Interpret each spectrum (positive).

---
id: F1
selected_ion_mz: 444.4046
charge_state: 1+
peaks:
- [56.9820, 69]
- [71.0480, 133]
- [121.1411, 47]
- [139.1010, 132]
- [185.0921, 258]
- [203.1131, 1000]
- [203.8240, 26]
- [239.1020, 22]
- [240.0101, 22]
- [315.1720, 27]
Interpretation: Best ion formula, uncertain: C26H54NO4+. A better scan would help confirm this. Much of the strong signal is not assigned to this ion. Eluted at 645 s.

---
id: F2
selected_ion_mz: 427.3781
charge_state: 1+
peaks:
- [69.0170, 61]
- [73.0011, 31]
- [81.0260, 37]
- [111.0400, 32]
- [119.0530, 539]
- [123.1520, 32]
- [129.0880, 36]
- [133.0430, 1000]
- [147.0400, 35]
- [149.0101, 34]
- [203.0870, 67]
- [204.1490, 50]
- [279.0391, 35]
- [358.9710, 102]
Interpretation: Ion formula C26H51O4+; adduct and structure open. A better scan would help confirm this. Much of the strong signal is not assigned to this ion. Eluted at 646 s.

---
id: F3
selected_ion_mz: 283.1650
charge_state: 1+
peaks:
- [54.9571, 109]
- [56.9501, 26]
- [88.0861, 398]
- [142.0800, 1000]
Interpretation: Best ion formula, uncertain: C14H23N2O4+. A better scan would help confirm this. Much of the strong signal is not assigned to this ion. Eluted at 646 s.

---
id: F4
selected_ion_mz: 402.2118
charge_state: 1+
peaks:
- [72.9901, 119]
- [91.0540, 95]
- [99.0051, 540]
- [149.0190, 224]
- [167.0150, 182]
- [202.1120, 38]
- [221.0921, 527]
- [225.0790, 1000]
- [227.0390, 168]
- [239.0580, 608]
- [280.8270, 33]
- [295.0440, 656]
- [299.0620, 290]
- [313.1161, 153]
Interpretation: Likely siloxane background ion. A better scan would help confirm this. Eluted at 645 s.

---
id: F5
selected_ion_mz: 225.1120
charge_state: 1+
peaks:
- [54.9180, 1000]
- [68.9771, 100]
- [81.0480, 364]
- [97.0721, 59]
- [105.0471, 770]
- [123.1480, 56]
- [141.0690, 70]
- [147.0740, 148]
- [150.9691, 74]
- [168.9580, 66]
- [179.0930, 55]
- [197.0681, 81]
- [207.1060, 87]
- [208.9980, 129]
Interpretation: Ion formula C12H17O4+; adduct and structure open. A better scan would help confirm this. Eluted at 647 s.

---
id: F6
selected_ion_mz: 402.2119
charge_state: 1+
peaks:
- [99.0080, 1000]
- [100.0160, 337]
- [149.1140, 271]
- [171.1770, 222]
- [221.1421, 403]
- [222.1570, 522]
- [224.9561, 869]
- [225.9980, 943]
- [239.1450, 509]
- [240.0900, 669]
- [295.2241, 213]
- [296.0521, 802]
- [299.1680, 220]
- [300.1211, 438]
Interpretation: Likely siloxane background ion. A better scan would help confirm this. Eluted at 647 s.

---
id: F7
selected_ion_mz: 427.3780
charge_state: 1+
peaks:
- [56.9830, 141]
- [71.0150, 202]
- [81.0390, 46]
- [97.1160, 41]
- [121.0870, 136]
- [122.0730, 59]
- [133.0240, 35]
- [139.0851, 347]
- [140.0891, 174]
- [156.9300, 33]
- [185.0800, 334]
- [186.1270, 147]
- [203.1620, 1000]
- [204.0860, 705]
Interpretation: Best ion formula, uncertain: C26H51O4+. A better scan would help confirm this. Much of the strong signal is not assigned to this ion. Eluted at 645 s.

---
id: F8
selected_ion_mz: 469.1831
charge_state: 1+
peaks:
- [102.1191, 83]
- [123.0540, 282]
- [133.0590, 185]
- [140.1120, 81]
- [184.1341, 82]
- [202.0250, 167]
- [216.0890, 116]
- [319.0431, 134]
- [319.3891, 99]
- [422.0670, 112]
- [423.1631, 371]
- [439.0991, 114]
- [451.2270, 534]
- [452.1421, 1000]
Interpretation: Best ion formula, uncertain: C24H30NaO8+. A better scan would help confirm this. Eluted at 646 s.

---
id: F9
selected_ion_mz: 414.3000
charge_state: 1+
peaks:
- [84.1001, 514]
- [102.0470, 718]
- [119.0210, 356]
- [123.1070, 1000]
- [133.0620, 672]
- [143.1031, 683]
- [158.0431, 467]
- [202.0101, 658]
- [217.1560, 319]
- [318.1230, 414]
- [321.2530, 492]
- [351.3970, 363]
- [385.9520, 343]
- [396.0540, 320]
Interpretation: Best ion formula, uncertain: C26H40NO3+. Another ion of the same compound would help confirm this. Much of the strong signal is not assigned to this ion. Eluted at 642 s.

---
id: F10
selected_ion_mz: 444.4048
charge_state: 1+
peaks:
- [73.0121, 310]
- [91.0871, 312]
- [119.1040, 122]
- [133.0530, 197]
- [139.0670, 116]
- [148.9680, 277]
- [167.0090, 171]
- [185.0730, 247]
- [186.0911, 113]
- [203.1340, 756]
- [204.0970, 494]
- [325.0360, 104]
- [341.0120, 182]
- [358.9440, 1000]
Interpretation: Ion formula C26H54NO4+; adduct and structure open. A better scan would help confirm this. Much of the strong signal is not assigned to this ion. Eluted at 646 s.

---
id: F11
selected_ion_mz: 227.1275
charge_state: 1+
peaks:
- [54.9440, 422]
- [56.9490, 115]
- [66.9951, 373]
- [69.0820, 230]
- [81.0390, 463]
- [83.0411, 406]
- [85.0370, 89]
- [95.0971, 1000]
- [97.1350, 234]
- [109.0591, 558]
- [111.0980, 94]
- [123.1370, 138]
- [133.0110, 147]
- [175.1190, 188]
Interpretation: Ion formula C12H19O4+; adduct and structure open. A better scan would help confirm this. Much of the strong signal is not assigned to this ion. Eluted at 645 s.

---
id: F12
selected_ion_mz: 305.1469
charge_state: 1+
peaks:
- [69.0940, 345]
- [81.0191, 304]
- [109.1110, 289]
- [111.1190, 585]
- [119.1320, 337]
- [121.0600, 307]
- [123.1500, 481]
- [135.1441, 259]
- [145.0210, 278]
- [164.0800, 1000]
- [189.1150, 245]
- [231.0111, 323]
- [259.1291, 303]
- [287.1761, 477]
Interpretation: Best ion formula, uncertain: C14H22N2NaO4+. Another ion of the same compound would help confirm this. Eluted at 646 s.

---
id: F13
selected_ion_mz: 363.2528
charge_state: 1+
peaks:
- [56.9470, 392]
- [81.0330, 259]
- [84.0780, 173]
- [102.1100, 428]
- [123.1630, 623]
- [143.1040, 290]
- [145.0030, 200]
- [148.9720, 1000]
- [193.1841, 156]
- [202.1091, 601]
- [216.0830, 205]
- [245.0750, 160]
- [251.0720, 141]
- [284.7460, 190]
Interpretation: Best ion formula, uncertain: C22H35O4+. Much of the strong signal is not assigned to this ion. Eluted at 647 s.

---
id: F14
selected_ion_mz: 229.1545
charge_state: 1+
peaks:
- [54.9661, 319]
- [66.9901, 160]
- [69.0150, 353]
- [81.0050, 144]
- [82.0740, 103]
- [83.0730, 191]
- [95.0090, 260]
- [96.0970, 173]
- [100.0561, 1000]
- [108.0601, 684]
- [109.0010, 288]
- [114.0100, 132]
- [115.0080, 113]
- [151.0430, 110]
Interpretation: Best ion formula, uncertain: C11H21N2O3+. A better scan would help confirm this. Much of the strong signal is not assigned to this ion. Eluted at 643 s.

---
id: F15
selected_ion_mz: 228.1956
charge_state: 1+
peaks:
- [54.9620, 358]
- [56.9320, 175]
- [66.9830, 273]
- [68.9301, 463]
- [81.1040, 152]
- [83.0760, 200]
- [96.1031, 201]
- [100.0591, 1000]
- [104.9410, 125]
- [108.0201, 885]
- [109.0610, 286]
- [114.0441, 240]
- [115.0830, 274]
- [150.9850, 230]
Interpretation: Best ion formula, uncertain: C13H26NO2+. Much of the strong signal is not assigned to this ion. Eluted at 648 s.

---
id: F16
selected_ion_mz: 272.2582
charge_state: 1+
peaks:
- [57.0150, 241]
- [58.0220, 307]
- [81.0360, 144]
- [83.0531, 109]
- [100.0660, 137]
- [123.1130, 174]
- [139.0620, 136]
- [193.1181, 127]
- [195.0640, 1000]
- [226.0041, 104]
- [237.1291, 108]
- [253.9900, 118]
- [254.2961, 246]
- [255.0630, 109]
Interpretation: Best ion formula, uncertain: C16H34NO2+. Much of the strong signal is not assigned to this ion. Eluted at 643 s.

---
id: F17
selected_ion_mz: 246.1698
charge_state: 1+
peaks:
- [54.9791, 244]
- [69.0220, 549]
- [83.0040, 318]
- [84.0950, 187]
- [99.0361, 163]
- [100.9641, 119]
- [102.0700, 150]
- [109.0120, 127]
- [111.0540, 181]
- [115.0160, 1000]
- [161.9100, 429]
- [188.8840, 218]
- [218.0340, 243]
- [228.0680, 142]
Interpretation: No annotation. Eluted at 643 s.

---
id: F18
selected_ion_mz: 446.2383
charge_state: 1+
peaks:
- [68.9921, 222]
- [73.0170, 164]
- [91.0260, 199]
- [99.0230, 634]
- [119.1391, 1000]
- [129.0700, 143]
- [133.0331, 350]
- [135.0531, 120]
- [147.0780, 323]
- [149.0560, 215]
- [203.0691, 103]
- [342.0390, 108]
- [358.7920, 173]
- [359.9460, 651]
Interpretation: Best ion formula, uncertain: C21H36NO9+. A better scan would help confirm this. Much of the strong signal is not assigned to this ion. Eluted at 647 s.

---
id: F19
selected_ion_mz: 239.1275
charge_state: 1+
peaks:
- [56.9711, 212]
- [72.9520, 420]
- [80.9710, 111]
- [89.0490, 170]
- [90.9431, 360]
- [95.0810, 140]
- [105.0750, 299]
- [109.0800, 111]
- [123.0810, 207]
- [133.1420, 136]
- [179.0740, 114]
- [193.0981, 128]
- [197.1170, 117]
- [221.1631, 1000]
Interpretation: Mass differences fit C2H2O to 197.1170. Eluted at 645 s.

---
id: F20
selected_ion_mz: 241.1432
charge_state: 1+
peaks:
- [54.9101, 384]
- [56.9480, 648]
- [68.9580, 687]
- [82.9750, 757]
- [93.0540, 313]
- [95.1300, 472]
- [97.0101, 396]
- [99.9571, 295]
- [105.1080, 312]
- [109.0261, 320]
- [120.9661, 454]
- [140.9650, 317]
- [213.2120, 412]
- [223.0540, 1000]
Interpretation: No annotation. Eluted at 647 s.

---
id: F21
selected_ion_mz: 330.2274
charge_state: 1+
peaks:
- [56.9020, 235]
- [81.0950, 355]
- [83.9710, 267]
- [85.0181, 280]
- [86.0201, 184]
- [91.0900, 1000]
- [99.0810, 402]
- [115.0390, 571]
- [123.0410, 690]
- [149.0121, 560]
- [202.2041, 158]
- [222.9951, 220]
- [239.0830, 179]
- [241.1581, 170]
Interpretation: Best ion formula, uncertain: C17H32NO5+. Much of the strong signal is not assigned to this ion. Eluted at 641 s.

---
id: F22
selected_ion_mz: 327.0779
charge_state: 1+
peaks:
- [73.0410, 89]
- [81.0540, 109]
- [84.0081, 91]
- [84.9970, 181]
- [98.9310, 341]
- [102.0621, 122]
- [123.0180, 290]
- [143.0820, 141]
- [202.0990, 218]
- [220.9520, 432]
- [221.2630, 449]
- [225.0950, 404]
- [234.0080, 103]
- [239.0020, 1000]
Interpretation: Unknown. Eluted at 643 s.

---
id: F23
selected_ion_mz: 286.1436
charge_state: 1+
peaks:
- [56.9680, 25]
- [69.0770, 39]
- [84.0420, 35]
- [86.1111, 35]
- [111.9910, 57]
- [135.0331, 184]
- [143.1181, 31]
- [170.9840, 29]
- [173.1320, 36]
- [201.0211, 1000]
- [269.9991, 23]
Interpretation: Best ion formula, uncertain: C17H20NO3+. A better scan would help confirm this. Much of the strong signal is not assigned to this ion. Eluted at 643 s.

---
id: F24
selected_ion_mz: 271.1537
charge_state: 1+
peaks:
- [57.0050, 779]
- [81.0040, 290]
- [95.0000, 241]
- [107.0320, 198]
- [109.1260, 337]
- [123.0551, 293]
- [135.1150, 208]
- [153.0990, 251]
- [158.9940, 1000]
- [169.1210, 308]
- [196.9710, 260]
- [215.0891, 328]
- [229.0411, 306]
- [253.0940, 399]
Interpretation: Unknown. Eluted at 646 s.

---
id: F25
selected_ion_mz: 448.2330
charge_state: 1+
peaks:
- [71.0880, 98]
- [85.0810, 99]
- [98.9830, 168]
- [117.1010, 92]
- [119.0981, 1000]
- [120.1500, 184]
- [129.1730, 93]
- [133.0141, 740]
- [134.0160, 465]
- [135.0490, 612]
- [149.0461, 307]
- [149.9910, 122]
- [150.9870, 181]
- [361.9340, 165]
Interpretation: Best ion formula, uncertain: C24H34NO7+. A better scan would help confirm this. Eluted at 648 s.

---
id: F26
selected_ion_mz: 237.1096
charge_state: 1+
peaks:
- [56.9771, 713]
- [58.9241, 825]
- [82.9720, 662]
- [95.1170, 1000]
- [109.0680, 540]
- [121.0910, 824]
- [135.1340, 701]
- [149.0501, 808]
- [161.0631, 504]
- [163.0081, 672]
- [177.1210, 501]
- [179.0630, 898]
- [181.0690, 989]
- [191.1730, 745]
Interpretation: Not annotated. Eluted at 644 s.

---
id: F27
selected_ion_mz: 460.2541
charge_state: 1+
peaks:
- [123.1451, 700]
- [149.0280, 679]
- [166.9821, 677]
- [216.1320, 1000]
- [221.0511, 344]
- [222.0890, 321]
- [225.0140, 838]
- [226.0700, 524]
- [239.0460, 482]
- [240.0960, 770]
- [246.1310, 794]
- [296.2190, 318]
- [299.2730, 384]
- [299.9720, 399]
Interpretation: Unassigned. Eluted at 645 s.

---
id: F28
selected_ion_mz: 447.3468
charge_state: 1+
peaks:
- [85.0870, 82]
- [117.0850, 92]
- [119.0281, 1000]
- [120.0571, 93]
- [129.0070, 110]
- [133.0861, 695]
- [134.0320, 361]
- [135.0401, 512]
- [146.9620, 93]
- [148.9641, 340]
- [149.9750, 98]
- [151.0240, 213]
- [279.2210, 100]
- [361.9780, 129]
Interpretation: C28H47O4+; most likely C28H46O4 as [M+H]+. No structure assigned. Much of the strong signal is not assigned to this ion. Eluted at 643 s.

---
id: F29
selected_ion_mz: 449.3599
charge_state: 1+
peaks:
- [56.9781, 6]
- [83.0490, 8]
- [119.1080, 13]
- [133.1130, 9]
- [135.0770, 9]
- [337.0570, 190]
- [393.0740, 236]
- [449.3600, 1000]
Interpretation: Ion formula C26H50NaO4+; adduct and structure open. Another ion of the same compound would help confirm this. Eluted at 646 s.

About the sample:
Organism or sample type: Homo sapiens
Mass spectrometer: Orbitrap Eclipse
Method: MS/MS in quadrupole linear ion trap
Material: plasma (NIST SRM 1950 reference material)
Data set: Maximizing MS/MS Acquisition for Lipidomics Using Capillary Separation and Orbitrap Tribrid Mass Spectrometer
